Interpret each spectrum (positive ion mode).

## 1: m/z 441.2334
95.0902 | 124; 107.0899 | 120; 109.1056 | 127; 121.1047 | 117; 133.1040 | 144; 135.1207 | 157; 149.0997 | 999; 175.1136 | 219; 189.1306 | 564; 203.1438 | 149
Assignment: Candidate ion formulas, none certain: C23H37O6S+ 0.11. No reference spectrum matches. It comes off at 421 s.

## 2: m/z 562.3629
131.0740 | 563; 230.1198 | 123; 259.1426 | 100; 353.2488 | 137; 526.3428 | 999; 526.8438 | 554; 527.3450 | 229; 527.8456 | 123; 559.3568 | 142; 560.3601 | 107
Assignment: Neutral losses: 2 H2O to 526.3428. No confident formula. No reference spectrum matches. It comes off at 424 s.

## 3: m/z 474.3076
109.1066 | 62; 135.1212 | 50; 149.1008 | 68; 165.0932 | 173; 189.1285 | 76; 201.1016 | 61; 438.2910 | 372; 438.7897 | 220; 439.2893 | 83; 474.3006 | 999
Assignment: No confident formula. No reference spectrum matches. It comes off at 428 s.

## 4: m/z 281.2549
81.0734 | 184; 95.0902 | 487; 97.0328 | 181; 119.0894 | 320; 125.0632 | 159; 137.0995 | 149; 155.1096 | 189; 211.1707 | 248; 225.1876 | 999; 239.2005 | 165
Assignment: No confident formula. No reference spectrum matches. It comes off at 431 s.

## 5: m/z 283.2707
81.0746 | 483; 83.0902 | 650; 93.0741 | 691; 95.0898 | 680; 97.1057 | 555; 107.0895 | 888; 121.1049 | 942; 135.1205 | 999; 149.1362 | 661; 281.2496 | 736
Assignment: No confident formula. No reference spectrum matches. It comes off at 438 s.

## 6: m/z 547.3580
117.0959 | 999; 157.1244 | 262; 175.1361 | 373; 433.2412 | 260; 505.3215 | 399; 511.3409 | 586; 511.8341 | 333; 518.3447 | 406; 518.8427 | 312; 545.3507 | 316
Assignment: Neutral losses: 2 H2O to 511.3409. No confident formula. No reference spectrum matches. It comes off at 443 s.

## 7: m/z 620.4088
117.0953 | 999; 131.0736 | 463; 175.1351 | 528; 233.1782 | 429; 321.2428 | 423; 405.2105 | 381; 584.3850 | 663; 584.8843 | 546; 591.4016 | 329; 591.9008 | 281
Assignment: Neutral losses: 2 H2O to 584.3850. No confident formula. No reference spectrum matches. It comes off at 453 s.

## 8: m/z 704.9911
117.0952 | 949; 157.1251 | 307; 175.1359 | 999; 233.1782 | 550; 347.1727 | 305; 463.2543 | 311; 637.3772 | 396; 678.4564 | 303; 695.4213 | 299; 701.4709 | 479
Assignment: Candidate ion formulas, none certain: C19H22BrF3KN4O14+ 1.00. Top candidate: [M+K]+ of C19H22BrF3N4O14. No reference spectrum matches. It comes off at 493 s.

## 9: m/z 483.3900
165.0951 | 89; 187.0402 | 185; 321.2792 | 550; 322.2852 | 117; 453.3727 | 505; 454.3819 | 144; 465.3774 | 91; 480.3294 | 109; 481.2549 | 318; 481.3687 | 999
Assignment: Candidate ion formulas, none certain: C32H51O3+ 0.46. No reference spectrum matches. It comes off at 494 s.

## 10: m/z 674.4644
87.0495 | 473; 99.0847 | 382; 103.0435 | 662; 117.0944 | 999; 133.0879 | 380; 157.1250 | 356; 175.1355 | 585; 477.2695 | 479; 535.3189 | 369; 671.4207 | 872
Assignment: Best ion formula, uncertain: C39H64NO8+. The call may need more than this one scan. It comes off at 496 s.

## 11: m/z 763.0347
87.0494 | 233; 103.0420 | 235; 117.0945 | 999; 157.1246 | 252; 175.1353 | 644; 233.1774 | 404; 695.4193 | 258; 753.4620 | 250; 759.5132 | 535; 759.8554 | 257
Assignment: No confident formula. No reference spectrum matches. It comes off at 515 s.

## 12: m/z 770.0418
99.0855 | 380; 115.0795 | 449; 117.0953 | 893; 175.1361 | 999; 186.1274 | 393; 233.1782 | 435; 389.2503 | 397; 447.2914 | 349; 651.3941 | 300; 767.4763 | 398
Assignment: No confident formula. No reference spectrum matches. It comes off at 526 s.

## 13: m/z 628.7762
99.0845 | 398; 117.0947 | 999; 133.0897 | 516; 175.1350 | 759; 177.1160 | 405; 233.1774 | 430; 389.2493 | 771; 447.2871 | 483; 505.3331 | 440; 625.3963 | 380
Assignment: Reads as siloxane background ion. A better scan would help confirm this. It comes off at 541 s.

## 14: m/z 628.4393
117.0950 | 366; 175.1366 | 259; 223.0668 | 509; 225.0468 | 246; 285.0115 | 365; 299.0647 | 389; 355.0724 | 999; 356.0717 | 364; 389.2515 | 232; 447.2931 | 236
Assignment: Reads as siloxane background ion. It comes off at 543 s.

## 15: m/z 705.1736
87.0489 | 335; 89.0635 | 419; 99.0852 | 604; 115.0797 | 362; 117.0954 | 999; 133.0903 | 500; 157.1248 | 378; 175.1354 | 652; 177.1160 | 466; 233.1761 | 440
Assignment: No confident formula. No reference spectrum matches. It comes off at 545 s.

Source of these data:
Organism: Mus musculus
Mass spectrometer: impact
Method: LC-MS C18 positive ESI, maXis Impact
Latitude and longitude as deposited: 32.84 N, 117.26 W
Health: Chagas disease (infected)
Extract: 50% methanol
Infection phase: pre
Material: feces
Treatment: Trypanosoma cruzi infection (CL+Luc)
Time: day 0 post-infection
